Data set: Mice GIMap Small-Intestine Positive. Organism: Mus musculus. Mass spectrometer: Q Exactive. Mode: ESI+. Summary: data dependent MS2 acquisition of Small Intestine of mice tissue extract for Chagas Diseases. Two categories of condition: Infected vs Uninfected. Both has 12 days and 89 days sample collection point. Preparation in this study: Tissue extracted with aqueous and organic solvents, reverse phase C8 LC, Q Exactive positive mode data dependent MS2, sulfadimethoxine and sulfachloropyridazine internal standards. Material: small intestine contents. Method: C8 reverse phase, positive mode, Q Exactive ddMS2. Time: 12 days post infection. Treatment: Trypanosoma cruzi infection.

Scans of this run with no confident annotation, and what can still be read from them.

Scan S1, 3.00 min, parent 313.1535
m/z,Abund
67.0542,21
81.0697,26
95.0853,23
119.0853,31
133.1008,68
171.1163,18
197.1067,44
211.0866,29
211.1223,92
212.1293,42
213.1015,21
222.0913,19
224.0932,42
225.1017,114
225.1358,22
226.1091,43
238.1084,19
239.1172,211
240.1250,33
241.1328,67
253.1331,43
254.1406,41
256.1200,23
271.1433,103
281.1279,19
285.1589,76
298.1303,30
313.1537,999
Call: Mass differences fit CO to 285.1589, C2H2O to 271.1433, C2H4O2 to 253.1331. Formula candidates: C18H21N2O3+ (96% of fragment height). The first would be C18H20N2O3 as [M+H]+. Under C18H21N2O3+: fragments: 285.1589 C17H21N2O2+, 281.1279 C17H17N2O2+, 271.1433 C16H19N2O2+, 253.1331 C16H17N2O+, 241.1328 C15H17N2O+, 239.1172 C15H15N2O+, 225.1017 C14H13N2O+, 222.0913 C15H12NO+, 213.1015 C13H13N2O+, 211.1223 C14H15N2+, 211.0866 C13H11N2O+, 197.1067 C13H13N2+, 171.1163 C13H15+, 133.1008 C10H13+, 119.0853 C9H11+, 95.0853 C7H11+, 81.0697 C6H9+, 67.0542 C5H7+. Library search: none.

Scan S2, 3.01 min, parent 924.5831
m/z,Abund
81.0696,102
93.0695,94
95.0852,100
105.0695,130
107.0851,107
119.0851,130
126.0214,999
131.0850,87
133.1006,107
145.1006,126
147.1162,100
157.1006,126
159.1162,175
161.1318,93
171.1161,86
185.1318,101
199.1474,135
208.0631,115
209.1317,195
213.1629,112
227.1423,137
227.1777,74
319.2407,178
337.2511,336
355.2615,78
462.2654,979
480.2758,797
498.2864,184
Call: By mass alone: 171.1161 C13H15+, 161.1318 C12H17+, 159.1162 C12H15+, 157.1006 C12H13+, 147.1162 C11H15+, 145.1006 C11H13+, 133.1006 C10H13+, 131.0850 C10H11+, 119.0851 C9H11+, 107.0851 C8H11+, 105.0695 C8H9+, 95.0852 C7H11+, 93.0695 C7H9+, 81.0696 C6H9+. No confident formula. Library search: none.

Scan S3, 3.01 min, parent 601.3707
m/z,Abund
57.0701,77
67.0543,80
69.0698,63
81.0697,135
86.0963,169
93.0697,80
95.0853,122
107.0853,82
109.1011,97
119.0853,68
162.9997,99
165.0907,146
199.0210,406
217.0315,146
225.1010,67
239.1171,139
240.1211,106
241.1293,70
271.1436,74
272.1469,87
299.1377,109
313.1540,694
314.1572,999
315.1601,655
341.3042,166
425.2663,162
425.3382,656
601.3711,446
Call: Mass differences fit C6H8O6 to 425.3382. By mass alone: 165.0907 C10H13O2+, 119.0853 C9H11+, 109.1011 C8H13+, 107.0853 C8H11+, 95.0853 C7H11+, 93.0697 C7H9+, 86.0963 C5H12N+, 81.0697 C6H9+, 69.0698 C5H9+, 67.0543 C5H7+, 57.0701 C4H9+. No confident formula. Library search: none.

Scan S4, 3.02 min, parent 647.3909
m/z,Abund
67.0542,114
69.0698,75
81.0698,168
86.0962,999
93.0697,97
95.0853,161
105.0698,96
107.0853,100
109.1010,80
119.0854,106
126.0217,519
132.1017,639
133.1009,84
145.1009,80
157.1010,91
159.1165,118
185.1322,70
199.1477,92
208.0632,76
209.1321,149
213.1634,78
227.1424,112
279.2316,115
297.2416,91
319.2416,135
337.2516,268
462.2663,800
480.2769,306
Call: By mass alone: 159.1165 C12H15+, 157.1010 C12H13+, 145.1009 C11H13+, 133.1009 C10H13+, 132.1017 C6H14NO2+, 119.0854 C9H11+, 109.1010 C8H13+, 107.0853 C8H11+, 105.0698 C8H9+, 95.0853 C7H11+, 93.0697 C7H9+, 86.0962 C5H12N+, 81.0698 C6H9+, 69.0698 C5H9+, 67.0542 C5H7+. No confident formula. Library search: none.

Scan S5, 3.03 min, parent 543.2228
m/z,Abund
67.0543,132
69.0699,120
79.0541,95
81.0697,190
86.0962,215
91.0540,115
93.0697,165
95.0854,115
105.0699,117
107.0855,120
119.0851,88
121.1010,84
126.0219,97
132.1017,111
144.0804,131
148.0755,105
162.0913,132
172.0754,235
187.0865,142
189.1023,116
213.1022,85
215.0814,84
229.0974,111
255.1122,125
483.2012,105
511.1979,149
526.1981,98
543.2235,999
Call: Best ion formula, uncertain: C30H31N4O6+. This scan alone may not settle the call. Confidence 0.88.
Peak formulas, by exact mass: 543.2235 = precursor; 511.1979 = C29H27N4O5+; 483.2012 = C28H27N4O4+; 255.1122 = C15H15N2O2+; 229.0974 = C13H13N2O2+; 215.0814 = C12H11N2O2+; 213.1022 = C13H13N2O+; 189.1023 = C11H13N2O+; 187.0865 = C11H11N2O+; 172.0754 = C11H10NO+; 162.0913 = C10H12NO+; 148.0755 = C9H10NO+; 144.0804 = C10H10N+; 132.1017 = C6H14NO2+; 121.1010 = C9H13+; 119.0851 = C9H11+; 107.0855 = C8H11+; 105.0699 = C8H9+; 95.0854 = C7H11+; 93.0697 = C7H9+; 91.0540 = C7H7+; 86.0962 = C5H12N+; 81.0697 = C6H9+; 79.0541 = C6H7+; 69.0699 = C5H9+; 67.0543 = C5H7+

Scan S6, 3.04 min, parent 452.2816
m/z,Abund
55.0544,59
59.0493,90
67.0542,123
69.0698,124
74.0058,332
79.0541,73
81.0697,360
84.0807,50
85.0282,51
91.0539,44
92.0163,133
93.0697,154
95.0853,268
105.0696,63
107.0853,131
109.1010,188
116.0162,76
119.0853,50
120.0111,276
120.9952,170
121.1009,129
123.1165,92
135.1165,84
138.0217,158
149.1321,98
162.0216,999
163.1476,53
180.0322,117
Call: Tentatively CC(=O)NC(CS(=O)CC=C(C)CCC=C(C)CCC=C(C)CCC=C(C)C)C(=O)O (C25H41NO4S, [M+H]+). Confidence 0.52.
Peak formulas, by exact mass: 180.0322 = C5H10NO4S+; 163.1476 = C12H19+; 162.0216 = C5H8NO3S+; 149.1321 = C11H17+; 138.0217 = C3H8NO3S+; 135.1165 = C10H15+; 123.1165 = C9H15+; 121.1009 = C9H13+; 120.9952 = C3H5O3S+; 120.0111 = C3H6NO2S+; 119.0853 = C9H11+; 116.0162 = C4H6NOS+; 109.1010 = C8H13+; 107.0853 = C8H11+; 105.0696 = C8H9+; 95.0853 = C7H11+; 93.0697 = C7H9+; 92.0163 = C2H6NOS+; 91.0539 = C7H7+; 85.0282 = C4H5O2+; 84.0807 = C5H10N+; 81.0697 = C6H9+; 79.0541 = C6H7+; 74.0058 = C2H4NS+; 69.0698 = C5H9+; 67.0542 = C5H7+; 59.0493 = C3H7O+; 55.0544 = C4H7+
Ranked candidates for C25H41NO4S [M+H]+: CC(=O)NC(CS(=O)CC=C(C)CCC=C(C)CCC=C(C)CCC=C(C)C)C(=O)O, p=52%; something else, p=48%

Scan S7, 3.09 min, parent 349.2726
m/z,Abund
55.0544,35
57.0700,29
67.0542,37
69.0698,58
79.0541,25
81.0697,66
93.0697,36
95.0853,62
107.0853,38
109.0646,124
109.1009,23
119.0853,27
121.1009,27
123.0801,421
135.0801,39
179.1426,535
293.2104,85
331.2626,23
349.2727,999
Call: [M+H]+ of C22H36O3; a weak lead is 12,15-Epoxy-13,14-dimethyleicosa-10,12,14-trienoic acid, CCCCCc1oc(C=CCCCCCCCCC(=O)O)c(C)c1C or something close to it. Likely class: Fatty Acyls. Confidence 0.55.
Peak formulas, by exact mass: 349.2727 = precursor; 331.2626 = C22H35O2+; 293.2104 = C18H29O3+; 179.1426 = C12H19O+; 135.0801 = C9H11O+; 123.0801 = C8H11O+; 121.1009 = C9H13+; 119.0853 = C9H11+; 109.1009 = C8H13+; 109.0646 = C7H9O+; 107.0853 = C8H11+; 95.0853 = C7H11+; 93.0697 = C7H9+; 81.0697 = C6H9+; 79.0541 = C6H7+; 69.0698 = C5H9+; 67.0542 = C5H7+; 57.0700 = C4H9+; 55.0544 = C4H7+
Ranked candidates for C22H36O3 [M+H]+: 12,15-Epoxy-13,14-dimethyleicosa-10,12,14-trienoic acid, CCCCCc1oc(C=CCCCCCCCCC(=O)O)c(C)c1C, p=55%; something else, p=45%

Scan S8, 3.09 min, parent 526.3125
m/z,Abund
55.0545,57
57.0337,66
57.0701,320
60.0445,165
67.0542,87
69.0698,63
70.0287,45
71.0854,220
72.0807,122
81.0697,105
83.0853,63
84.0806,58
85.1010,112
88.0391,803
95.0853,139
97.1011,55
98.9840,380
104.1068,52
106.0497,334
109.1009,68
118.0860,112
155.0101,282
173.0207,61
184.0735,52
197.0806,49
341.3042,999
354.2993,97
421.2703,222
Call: A weak lead: LPS 18:0, C24H48NO9P, [M+H]+. Confidence 0.69.
Peak formulas, by exact mass: 421.2703 = C21H42O6P+; 354.2993 = C21H40NO3+; 341.3042 = C21H41O3+; 197.0806 = C10H13O4+; 184.0735 = C5H15NO4P+; 173.0207 = C3H10O6P+; 155.0101 = C3H8O5P+; 118.0860 = C5H12NO2+; 109.1009 = C8H13+; 106.0497 = C3H8NO3+; 104.1068 = C5H14NO+; 98.9840 = H4O4P+; 97.1011 = C7H13+; 95.0853 = C7H11+; 88.0391 = C3H6NO2+; 85.1010 = C6H13+; 84.0806 = C5H10N+; 83.0853 = C6H11+; 81.0697 = C6H9+; 72.0807 = C4H10N+; 71.0854 = C5H11+; 70.0287 = C3H4NO+; 69.0698 = C5H9+; 67.0542 = C5H7+; 60.0445 = C2H6NO+; 57.0701 = C4H9+; 57.0337 = C3H5O+; 55.0545 = C4H7+

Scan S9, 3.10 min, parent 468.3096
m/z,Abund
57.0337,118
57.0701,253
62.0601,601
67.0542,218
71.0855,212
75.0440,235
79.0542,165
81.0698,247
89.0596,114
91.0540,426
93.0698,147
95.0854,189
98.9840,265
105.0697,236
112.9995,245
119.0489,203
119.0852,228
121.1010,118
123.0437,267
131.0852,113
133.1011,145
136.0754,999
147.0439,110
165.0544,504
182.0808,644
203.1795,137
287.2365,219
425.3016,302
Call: A weak lead: FA 20:4 amide of tyrosine, C29H41NO4, [M+H]+. Confidence 0.63.
Peak formulas, by exact mass: 287.2365 = C20H31O+; 203.1795 = C15H23+; 182.0808 = C9H12NO3+; 165.0544 = C9H9O3+; 147.0439 = C9H7O2+; 136.0754 = C8H10NO+; 133.1011 = C10H13+; 131.0852 = C10H11+; 123.0437 = C7H7O2+; 121.1010 = C9H13+; 119.0852 = C9H11+; 119.0489 = C8H7O+; 105.0697 = C8H9+; 95.0854 = C7H11+; 93.0698 = C7H9+; 91.0540 = C7H7+; 81.0698 = C6H9+; 79.0542 = C6H7+; 75.0440 = C3H7O2+; 71.0855 = C5H11+; 67.0542 = C5H7+; 62.0601 = C2H8NO+; 57.0701 = C4H9+; 57.0337 = C3H5O+

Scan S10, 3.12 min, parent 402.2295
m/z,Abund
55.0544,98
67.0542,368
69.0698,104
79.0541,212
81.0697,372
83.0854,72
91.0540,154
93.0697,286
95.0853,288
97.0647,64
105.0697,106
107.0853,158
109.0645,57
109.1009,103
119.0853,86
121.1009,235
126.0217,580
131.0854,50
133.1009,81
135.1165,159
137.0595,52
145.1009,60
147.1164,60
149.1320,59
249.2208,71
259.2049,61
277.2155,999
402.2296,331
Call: A weak lead: FA 18:3;O amide of taurine, C20H35NO5S, [M+H]+. Confidence 0.61.
Peak formulas, by exact mass: 402.2296 = precursor; 277.2155 = C18H29O2+; 259.2049 = C18H27O+; 249.2208 = C17H29O+; 149.1320 = C11H17+; 147.1164 = C11H15+; 145.1009 = C11H13+; 137.0595 = C8H9O2+; 135.1165 = C10H15+; 133.1009 = C10H13+; 131.0854 = C10H11+; 126.0217 = C2H8NO3S+; 121.1009 = C9H13+; 119.0853 = C9H11+; 109.1009 = C8H13+; 109.0645 = C7H9O+; 107.0853 = C8H11+; 105.0697 = C8H9+; 97.0647 = C6H9O+; 95.0853 = C7H11+; 93.0697 = C7H9+; 91.0540 = C7H7+; 83.0854 = C6H11+; 81.0697 = C6H9+; 79.0541 = C6H7+; 69.0698 = C5H9+; 67.0542 = C5H7+; 55.0544 = C4H7+

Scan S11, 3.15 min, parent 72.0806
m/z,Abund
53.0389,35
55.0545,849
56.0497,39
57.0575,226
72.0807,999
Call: The ion is C4H10N+. Confidence 1.00.
Peak formulas, by exact mass: 72.0807 = precursor; 56.0497 = C3H6N+; 55.0545 = C4H7+

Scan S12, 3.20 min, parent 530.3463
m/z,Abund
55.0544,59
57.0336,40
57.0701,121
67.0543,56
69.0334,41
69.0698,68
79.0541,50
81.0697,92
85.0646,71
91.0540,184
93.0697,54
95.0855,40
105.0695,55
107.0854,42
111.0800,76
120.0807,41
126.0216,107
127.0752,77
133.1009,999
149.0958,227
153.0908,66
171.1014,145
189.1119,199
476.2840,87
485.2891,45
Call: Likely formula C31H44O6 ([M+NH4]+, ion C31H48NO6+). Likely class: Benzene and substituted derivatives. Confidence 0.88.
Peak formulas, by exact mass: 485.2891 = C29H41O6+; 189.1119 = C9H17O4+; 171.1014 = C9H15O3+; 153.0908 = C9H13O2+; 149.0958 = C10H13O+; 133.1009 = C10H13+; 127.0752 = C7H11O2+; 111.0800 = C7H11O+; 107.0854 = C8H11+; 105.0695 = C8H9+; 95.0855 = C7H11+; 93.0697 = C7H9+; 91.0540 = C7H7+; 85.0646 = C5H9O+; 81.0697 = C6H9+; 79.0541 = C6H7+; 69.0698 = C5H9+; 69.0334 = C4H5O+; 67.0543 = C5H7+; 57.0701 = C4H9+; 57.0336 = C3H5O+; 55.0544 = C4H7+

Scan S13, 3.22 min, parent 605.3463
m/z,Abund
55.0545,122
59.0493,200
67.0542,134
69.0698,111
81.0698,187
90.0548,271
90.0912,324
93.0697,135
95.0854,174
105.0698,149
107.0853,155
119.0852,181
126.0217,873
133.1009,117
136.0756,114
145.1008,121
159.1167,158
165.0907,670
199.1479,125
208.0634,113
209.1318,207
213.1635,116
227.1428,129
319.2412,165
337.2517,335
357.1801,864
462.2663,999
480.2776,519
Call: By mass alone: 165.0907 C10H13O2+, 159.1167 C12H15+, 145.1008 C11H13+, 136.0756 C8H10NO+, 133.1009 C10H13+, 119.0852 C9H11+, 107.0853 C8H11+, 105.0698 C8H9+, 95.0854 C7H11+, 93.0697 C7H9+, 90.0912 C4H12NO+, 90.0548 C3H8NO2+, 81.0698 C6H9+, 69.0698 C5H9+, 67.0542 C5H7+, 59.0493 C3H7O+, 55.0545 C4H7+. No confident formula. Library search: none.

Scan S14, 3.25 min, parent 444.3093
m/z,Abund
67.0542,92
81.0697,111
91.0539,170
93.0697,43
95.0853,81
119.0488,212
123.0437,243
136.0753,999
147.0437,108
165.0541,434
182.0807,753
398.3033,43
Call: A weak lead: FA 18:2 amide of tyrosine, C27H41NO4, [M+H]+. Confidence 0.59.
Peak formulas, by exact mass: 398.3033 = C26H40NO2+; 182.0807 = C9H12NO3+; 165.0541 = C9H9O3+; 147.0437 = C9H7O2+; 136.0753 = C8H10NO+; 123.0437 = C7H7O2+; 119.0488 = C8H7O+; 95.0853 = C7H11+; 93.0697 = C7H9+; 91.0539 = C7H7+; 81.0697 = C6H9+; 67.0542 = C5H7+

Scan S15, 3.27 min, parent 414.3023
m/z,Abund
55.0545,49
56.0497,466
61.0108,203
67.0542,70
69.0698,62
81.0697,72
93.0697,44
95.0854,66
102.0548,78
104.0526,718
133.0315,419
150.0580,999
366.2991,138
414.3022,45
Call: Likely the lipid FA 18:1 amide of methionine (C23H43NO3S, [M+H]+). Confidence 0.77.
Peak formulas, by exact mass: 414.3022 = precursor; 366.2991 = C22H40NO3+; 150.0580 = C5H12NO2S+; 133.0315 = C5H9O2S+; 104.0526 = C4H10NS+; 102.0548 = C4H8NO2+; 95.0854 = C7H11+; 93.0697 = C7H9+; 81.0697 = C6H9+; 69.0698 = C5H9+; 67.0542 = C5H7+; 61.0108 = C2H5S+; 56.0497 = C3H6N+; 55.0545 = C4H7+
